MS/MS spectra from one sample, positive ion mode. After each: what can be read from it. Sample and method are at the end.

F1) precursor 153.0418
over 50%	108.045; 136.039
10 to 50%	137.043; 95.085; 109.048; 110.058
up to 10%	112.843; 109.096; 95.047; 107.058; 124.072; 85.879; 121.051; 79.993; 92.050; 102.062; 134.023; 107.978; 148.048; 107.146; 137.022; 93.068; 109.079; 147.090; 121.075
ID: Small ions: 108.045 C6H6NO+. No formula scored well. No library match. Elutes at 1.2 min.

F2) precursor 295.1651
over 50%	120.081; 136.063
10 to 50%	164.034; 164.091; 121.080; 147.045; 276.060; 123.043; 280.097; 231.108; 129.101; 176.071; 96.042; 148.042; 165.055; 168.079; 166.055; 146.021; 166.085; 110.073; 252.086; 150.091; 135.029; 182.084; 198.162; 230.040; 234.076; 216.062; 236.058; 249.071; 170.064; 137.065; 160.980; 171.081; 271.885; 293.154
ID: Likely formula C15H22N2O4 ([M+H]+, ion C15H23N2O4+). This scan alone may not settle the call. (p = 0.71). Elutes at 1.2 min.
Fragment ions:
  m/z 120.081 C8H10N+
  m/z 123.043 C7H7O2+
  m/z 129.101 C6H13N2O+
  m/z 136.063 C7H8N2O+•
  m/z 150.091 C9H12NO+
  m/z 164.034 C8H6NO3+
  m/z 164.091 C6H14NO4+
  m/z 165.055 C9H9O3+
  m/z 168.079 C12H10N+
  m/z 171.081 C12H11O+
  m/z 176.071 C10H10NO2+
  m/z 182.084 C12H10N2+•

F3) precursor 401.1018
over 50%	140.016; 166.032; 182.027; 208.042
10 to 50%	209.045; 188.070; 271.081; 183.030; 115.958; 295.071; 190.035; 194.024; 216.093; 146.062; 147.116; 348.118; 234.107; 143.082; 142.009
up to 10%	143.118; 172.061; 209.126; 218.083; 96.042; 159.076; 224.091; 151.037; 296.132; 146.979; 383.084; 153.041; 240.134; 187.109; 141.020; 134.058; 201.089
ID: Small ions: 159.076 C6H11N2O3+, 147.116 C11H15+, 143.118 C7H15N2O+. Formula candidates: C17H17N6O4S+ (score 0.17, explains 89%). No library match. Elutes at 1.3 min.

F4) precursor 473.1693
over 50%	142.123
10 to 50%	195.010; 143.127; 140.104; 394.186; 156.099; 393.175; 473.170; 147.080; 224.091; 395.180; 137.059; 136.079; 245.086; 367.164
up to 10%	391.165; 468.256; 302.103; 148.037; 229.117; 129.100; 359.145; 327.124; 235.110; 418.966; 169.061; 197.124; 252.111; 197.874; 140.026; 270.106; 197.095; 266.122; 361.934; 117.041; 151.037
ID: Small ions: 142.123 C8H16NO+. No formula scored well. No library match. Elutes at 1.3 min.

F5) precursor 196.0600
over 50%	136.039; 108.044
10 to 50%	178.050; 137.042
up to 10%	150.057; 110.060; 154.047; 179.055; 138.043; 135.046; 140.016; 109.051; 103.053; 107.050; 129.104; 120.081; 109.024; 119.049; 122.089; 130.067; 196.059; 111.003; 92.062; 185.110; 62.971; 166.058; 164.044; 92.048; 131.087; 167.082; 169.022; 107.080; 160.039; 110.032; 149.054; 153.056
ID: Likely N-Acetyl Mesalazine, CC(=O)Nc1ccc(O)c(C(=O)O)c1 (C9H9NO4, [M+H]+). (p = 0.84). Elutes at 1.3 min.
Fragment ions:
  m/z 108.044 C6H6NO+ (C3H4O3 lost)
  m/z 110.060 C6H8NO+ (C3H2O3 lost)
  m/z 136.039 C7H6NO2+ (C2H4O2 lost)
  m/z 178.050 C9H8NO3+ (H2O lost)
  m/z 196.059 C9H10NO4+ precursor
Possible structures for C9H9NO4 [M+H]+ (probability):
  N-Acetyl Mesalazine, CC(=O)Nc1ccc(O)c(C(=O)O)c1: 0.84
  other: 0.16

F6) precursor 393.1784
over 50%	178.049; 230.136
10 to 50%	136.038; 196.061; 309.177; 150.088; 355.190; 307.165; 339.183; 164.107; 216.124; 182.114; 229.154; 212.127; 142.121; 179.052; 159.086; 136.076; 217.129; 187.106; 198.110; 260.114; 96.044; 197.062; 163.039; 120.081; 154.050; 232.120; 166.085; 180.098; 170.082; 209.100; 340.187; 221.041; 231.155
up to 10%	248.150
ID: Small ions: 164.107 C10H14NO+, 154.050 C7H8NO3+, 136.076 C8H10NO+, 120.081 C8H10N+. No formula scored well. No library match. Elutes at 1.4 min.

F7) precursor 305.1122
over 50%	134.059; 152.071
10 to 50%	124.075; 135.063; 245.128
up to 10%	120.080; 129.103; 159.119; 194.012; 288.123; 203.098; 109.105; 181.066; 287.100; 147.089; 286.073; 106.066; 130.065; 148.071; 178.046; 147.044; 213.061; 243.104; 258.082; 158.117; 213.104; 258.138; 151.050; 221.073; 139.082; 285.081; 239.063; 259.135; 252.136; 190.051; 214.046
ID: Likely formula C15H16N2O5 ([M+H]+, ion C15H17N2O5+). (p = 0.80). Elutes at 1.4 min.
Fragment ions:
  m/z 120.080 C8H10N+
  m/z 124.075 C7H10NO+
  m/z 130.065 C9H8N+
  m/z 134.059 C8H8NO+
  m/z 147.044 C9H7O2+
  m/z 152.071 C8H10NO2+
  m/z 287.100 C15H15N2O4+ (H2O lost)

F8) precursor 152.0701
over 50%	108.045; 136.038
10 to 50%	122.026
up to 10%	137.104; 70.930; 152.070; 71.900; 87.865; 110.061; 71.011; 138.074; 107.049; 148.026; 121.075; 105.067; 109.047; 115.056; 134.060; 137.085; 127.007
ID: Likely formula C8H9NO2 ([M+H]+, ion C8H10NO2+). This scan alone may not settle the call. (p = 0.77). Elutes at 1.5 min.
Fragment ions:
  m/z 107.049 C7H7O+ (CH3NO lost)
  m/z 108.045 C6H6NO+ (C2H4O lost)
  m/z 134.060 C8H8NO+ (H2O lost)
  m/z 136.038 C7H6NO2+ (CH4 lost)
  m/z 152.070 C8H10NO2+ precursor

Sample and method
Organisms in the study include: Homo sapiens, Rattus norvegicus
Acquired on: maXis
Preparation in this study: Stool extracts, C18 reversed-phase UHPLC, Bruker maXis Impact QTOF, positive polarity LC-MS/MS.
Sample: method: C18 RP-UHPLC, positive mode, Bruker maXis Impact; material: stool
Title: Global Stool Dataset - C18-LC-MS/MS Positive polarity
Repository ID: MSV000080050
